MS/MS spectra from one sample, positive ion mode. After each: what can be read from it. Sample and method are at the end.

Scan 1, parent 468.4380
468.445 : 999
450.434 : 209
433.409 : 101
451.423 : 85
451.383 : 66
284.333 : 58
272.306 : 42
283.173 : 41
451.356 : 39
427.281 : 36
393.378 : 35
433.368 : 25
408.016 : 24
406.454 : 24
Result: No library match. No formula scored well. RT 3.9 min.

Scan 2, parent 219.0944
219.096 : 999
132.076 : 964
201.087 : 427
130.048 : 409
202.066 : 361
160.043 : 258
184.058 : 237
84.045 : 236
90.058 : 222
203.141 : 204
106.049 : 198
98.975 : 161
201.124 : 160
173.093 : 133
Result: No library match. No formula scored well. Precursor loses H2O + NH3 to 184.058. Small ions: 106.049 C3H8NO3+. RT 0.4 min.

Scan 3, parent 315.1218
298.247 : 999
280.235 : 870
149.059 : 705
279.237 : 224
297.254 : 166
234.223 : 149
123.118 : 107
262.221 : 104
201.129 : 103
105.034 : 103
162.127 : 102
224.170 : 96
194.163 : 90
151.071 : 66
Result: Ion formula C18H19O5+; adduct and structure open. A better scan would help confirm this. RT 0.8 min.

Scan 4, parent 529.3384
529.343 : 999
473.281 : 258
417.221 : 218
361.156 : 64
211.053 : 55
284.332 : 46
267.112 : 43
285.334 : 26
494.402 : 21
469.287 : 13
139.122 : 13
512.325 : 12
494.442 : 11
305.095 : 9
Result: Tentative composition C32H50O4P+. RT 4.1 min.

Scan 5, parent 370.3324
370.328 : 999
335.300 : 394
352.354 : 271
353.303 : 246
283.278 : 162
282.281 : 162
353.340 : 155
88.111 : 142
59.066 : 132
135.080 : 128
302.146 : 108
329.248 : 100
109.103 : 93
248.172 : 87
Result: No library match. No formula scored well. Small ions: 88.111 C5H14N+. RT 2.3 min.

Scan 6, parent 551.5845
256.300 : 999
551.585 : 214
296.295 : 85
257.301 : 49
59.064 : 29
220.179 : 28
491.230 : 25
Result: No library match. Formula candidates: C36H75N2O+ 0.20. RT 2.9 min.

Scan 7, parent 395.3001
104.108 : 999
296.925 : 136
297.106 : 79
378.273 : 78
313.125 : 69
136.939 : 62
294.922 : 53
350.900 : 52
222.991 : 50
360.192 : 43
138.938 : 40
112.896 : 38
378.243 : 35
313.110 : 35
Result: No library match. Formula candidates: C21H39N4O3+ 0.48. Small ions: 104.108 C5H14NO+. RT 0.5 min.

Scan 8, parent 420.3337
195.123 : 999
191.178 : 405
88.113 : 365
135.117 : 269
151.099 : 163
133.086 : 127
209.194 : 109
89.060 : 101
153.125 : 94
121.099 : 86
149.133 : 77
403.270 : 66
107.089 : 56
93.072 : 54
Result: Tentative composition C22H46NO6+. RT 0.9 min.

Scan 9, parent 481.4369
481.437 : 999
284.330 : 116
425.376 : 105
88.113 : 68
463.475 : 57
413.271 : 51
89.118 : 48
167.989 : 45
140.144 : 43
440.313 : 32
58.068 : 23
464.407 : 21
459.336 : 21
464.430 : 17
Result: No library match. Formula candidates: C29H57N2O3+ 0.85. If right, neutral C29H56N2O3, [M+H]+. Precursor loses C4H8 to 425.376. Small ions: 140.144 C9H18N+, 88.113 C5H14N+. RT 3.9 min.

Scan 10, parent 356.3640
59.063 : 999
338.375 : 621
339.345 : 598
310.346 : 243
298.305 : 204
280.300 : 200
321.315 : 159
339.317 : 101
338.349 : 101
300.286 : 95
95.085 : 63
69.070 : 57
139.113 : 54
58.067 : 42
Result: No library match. No formula scored well. Small ions: 95.085 C7H11+, 69.070 C5H9+. RT 4.9 min.

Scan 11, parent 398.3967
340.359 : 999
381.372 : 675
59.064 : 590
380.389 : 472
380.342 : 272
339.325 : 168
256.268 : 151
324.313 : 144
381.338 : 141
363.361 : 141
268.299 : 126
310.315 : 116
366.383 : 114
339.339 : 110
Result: Tentative composition C25H52NO2+. RT 4.3 min.

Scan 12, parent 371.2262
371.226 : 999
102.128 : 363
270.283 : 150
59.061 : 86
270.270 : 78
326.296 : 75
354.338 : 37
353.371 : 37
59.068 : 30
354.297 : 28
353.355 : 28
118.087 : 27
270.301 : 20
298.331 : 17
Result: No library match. No formula scored well. Small ions: 118.087 C5H12NO2+, 102.128 C6H16N+, 59.061 C2H7N2+. RT 2.6 min.

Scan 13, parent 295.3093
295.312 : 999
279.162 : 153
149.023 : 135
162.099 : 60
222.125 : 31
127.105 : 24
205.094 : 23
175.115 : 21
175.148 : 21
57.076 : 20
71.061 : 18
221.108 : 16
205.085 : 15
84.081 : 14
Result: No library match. No formula scored well. Small ions: 84.081 C5H10N+, 71.061 C3H7N2+. RT 4.5 min.

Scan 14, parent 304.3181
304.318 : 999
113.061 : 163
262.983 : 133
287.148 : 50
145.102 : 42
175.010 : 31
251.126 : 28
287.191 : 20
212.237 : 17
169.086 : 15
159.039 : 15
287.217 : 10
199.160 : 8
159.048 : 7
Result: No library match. No formula scored well. RT 3.6 min.

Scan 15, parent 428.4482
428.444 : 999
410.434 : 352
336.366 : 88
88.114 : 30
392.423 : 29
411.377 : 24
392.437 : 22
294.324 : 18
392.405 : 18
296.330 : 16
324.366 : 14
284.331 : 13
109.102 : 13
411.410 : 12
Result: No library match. Formula candidates: C27H58NO2+ 0.60. If right, neutral C27H57NO2, [M+H]+. RT 4.7 min.

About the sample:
Organism or sample type: Mus musculus
Sample: strain: C57BL/6; material: dorsal root ganglia; treatment: high-fat diet; time: 16 weeks of age
Project: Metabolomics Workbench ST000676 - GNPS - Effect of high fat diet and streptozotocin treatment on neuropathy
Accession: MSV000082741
